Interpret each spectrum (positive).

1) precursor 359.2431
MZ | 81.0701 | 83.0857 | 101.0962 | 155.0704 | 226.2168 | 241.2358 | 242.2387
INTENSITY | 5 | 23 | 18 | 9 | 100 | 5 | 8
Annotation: Composition C19H35O6+; not identified further. A better scan would help confirm this. Some main peaks are unassigned, so the spectrum may be mixed. Observed at 8.8 min.

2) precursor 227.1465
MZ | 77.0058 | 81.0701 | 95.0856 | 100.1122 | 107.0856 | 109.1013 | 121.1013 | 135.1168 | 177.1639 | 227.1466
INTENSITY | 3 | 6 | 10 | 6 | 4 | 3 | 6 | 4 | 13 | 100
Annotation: Ion C13H23OS+, likely [M+H]+ of C13H22OS; structure open. Observed at 8.8 min.
Fragment ions: m/z 77.0058 C2H5OS+; m/z 81.0701 C6H9+; m/z 95.0856 C7H11+; m/z 107.0856 C8H11+; m/z 109.1013 C8H13+; m/z 121.1013 C9H13+; m/z 135.1168 C10H15+ (C3H8OS lost); m/z 177.1639 C13H21+ (H2OS lost); m/z 227.1466 precursor

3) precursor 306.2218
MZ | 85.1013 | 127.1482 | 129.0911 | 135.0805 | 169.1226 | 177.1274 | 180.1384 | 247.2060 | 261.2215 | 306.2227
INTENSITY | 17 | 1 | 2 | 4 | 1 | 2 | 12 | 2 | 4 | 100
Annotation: By mass alone: 129.0911 C7H13O2+, 127.1482 C9H19+, 85.1013 C6H13+. No confident formula. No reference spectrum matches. Observed at 9.1 min.

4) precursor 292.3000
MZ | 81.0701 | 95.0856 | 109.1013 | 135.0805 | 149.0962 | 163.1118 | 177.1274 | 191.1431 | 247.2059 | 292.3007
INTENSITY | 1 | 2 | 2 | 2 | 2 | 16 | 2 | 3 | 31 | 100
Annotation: By mass alone: 109.1013 C8H13+, 95.0856 C7H11+. No confident formula. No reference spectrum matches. Observed at 9.0 min.

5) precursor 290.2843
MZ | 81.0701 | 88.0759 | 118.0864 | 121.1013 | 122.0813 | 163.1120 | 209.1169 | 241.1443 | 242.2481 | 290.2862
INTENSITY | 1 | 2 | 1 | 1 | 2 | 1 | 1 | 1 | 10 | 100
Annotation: Best ion formula, uncertain: C20H36N+. The call may need more than this one scan. Observed at 8.7 min.

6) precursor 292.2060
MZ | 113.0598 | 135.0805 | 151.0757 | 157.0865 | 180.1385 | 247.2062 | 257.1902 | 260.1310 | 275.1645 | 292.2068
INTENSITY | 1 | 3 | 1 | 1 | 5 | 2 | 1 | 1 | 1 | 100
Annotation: No confident formula. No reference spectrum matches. Observed at 8.6 min.

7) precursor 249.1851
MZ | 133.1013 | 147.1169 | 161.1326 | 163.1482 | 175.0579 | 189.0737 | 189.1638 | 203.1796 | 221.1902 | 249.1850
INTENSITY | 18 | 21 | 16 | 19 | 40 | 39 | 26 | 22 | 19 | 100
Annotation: Composition C16H25O2+; not identified further. Observed at 9.1 min.
Fragment ions: m/z 133.1013 C10H13+; m/z 147.1169 C11H15+; m/z 161.1326 C12H17+ (C4H8O2 lost); m/z 163.1482 C12H19+ (C4H6O2 lost); m/z 189.1638 C14H21+ (C2H4O2 lost); m/z 203.1796 C15H23+ (CH2O2 lost); m/z 221.1902 C15H25O+ (CO lost); m/z 249.1850 precursor

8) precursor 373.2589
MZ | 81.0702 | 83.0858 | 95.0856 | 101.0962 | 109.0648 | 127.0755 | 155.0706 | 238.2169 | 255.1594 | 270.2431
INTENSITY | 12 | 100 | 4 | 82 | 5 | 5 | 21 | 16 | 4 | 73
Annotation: [M+H]+ of C20H36O6; a weak lead is bis(6-hydroxyhexyl) cyclohexane-1,2-dicarboxylate, O=C(OCCCCCCO)C1CCCCC1C(=O)OCCCCCCO or something close to it. Observed at 9.0 min.
Structure candidates for C20H36O6 [M+H]+, most likely first: bis(6-hydroxyhexyl) cyclohexane-1,2-dicarboxylate, O=C(OCCCCCCO)C1CCCCC1C(=O)OCCCCCCO: 0.43; none of these: 0.57
Fragment ions: m/z 81.0702 C6H9+; m/z 83.0858 C6H11+; m/z 101.0962 C6H13O+; m/z 109.0648 C7H9O+; m/z 127.0755 C7H11O2+; m/z 155.0706 C8H11O3+; m/z 255.1594 C14H23O4+

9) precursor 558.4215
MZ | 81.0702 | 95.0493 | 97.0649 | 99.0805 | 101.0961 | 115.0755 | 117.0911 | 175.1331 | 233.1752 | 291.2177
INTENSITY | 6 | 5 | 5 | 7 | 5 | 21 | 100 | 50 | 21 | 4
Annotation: [M+NH4]+ of C27H56O10; best candidate, uncertain: PPG (9), CC(O)COC(C)COC(C)COC(C)COC(C)COC(C)COC(C)COC(C)COC(C)CO. Class: Organooxygen compounds. Observed at 8.7 min.
Structure candidates for C27H56O10 [M+NH4]+, most likely first: PPG (9), CC(O)COC(C)COC(C)COC(C)COC(C)COC(C)COC(C)COC(C)COC(C)CO: 0.64; none of these: 0.36
Fragment ions: m/z 81.0702 C6H9+; m/z 95.0493 C6H7O+; m/z 97.0649 C6H9O+; m/z 99.0805 C6H11O+; m/z 101.0961 C6H13O+; m/z 115.0755 C6H11O2+; m/z 117.0911 C6H13O2+; m/z 175.1331 C9H19O3+; m/z 233.1752 C12H25O4+; m/z 291.2177 C15H31O5+

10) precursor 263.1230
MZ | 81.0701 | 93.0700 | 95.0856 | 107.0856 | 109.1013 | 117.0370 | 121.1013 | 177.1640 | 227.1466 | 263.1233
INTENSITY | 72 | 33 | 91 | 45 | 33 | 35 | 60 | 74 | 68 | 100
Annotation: Best ion formula, uncertain: C13H24ClOS+. Observed at 8.9 min.
Fragment ions: m/z 81.0701 C6H9+; m/z 93.0700 C7H9+; m/z 95.0856 C7H11+; m/z 107.0856 C8H11+; m/z 109.1013 C8H13+; m/z 117.0370 C5H9OS+; m/z 121.1013 C9H13+; m/z 177.1640 C13H21+ (H3ClOS lost); m/z 227.1466 C13H23OS+ (HCl lost); m/z 263.1233 precursor

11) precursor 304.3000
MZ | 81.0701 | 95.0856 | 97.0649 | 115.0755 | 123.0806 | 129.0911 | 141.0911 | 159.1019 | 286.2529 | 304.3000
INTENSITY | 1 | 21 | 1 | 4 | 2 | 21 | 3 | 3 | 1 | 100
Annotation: Best ion formula, uncertain: C21H38N+. A better scan would help confirm this. Observed at 9.1 min.

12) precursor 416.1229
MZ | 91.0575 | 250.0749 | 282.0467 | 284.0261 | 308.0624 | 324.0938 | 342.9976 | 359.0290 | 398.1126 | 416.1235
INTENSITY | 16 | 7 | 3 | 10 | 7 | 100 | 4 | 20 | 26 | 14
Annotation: Mass differences fit H2O to 398.1126. Candidate ion formulas, none certain: C14H26NO11S+ (score 0.09, explains 74%). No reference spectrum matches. Observed at 9.1 min.

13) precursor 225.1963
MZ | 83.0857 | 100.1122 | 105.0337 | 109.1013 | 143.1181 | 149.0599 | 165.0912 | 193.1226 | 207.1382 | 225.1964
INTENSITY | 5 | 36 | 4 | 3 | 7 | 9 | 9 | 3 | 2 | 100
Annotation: [M+H]+ of C13H24N2O; best candidate, uncertain: Dicyclohexylurea, O=C(NC1CCCCC1)NC1CCCCC1. Observed at 8.6 min.
Structure candidates for C13H24N2O [M+H]+, most likely first: Dicyclohexylurea, O=C(NC1CCCCC1)NC1CCCCC1: 0.70; none of these: 0.30
Fragment ions: m/z 83.0857 C6H11+; m/z 100.1122 C6H14N+; m/z 105.0337 C7H5O+; m/z 109.1013 C8H13+; m/z 143.1181 C7H15N2O+ (C6H10 lost); m/z 225.1964 precursor

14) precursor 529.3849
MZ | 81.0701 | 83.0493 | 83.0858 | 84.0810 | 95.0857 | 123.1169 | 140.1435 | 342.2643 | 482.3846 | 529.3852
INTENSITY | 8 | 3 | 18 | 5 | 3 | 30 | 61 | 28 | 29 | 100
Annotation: Ion C28H53N2O7+, likely [M+H]+ of C28H52N2O7; structure open. Observed at 8.5 min.
Fragment ions: m/z 81.0701 C6H9+; m/z 83.0493 C5H7O+; m/z 83.0858 C6H11+; m/z 84.0810 C5H10N+; m/z 95.0857 C7H11+; m/z 123.1169 C9H15+; m/z 140.1435 C9H18N+; m/z 342.2643 C19H36NO4+; m/z 529.3852 precursor

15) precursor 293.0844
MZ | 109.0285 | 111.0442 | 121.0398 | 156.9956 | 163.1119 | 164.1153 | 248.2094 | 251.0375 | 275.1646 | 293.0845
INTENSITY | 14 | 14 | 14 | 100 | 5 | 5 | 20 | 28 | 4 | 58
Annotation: [M+H]+ of C15H16O4S; best candidate, uncertain: 4-((4-Isopropoxyphenyl)sulfonyl)phenol, CC(C)Oc1ccc(S(=O)(=O)c2ccc(O)cc2)cc1. Class: Benzene and substituted derivatives. Observed at 9.0 min.
Structure candidates for C15H16O4S [M+H]+, most likely first: 4-((4-Isopropoxyphenyl)sulfonyl)phenol, CC(C)Oc1ccc(S(=O)(=O)c2ccc(O)cc2)cc1: 0.53; none of these: 0.47
Fragment ions: m/z 109.0285 C6H5O2+; m/z 111.0442 C6H7O2+; m/z 156.9956 C6H5O3S+; m/z 163.1119 C11H15O+; m/z 251.0375 C12H11O4S+ (C3H6 lost); m/z 293.0845 precursor

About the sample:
Source given for the study: environmental samples
Instrument: Q Exactive
Preparation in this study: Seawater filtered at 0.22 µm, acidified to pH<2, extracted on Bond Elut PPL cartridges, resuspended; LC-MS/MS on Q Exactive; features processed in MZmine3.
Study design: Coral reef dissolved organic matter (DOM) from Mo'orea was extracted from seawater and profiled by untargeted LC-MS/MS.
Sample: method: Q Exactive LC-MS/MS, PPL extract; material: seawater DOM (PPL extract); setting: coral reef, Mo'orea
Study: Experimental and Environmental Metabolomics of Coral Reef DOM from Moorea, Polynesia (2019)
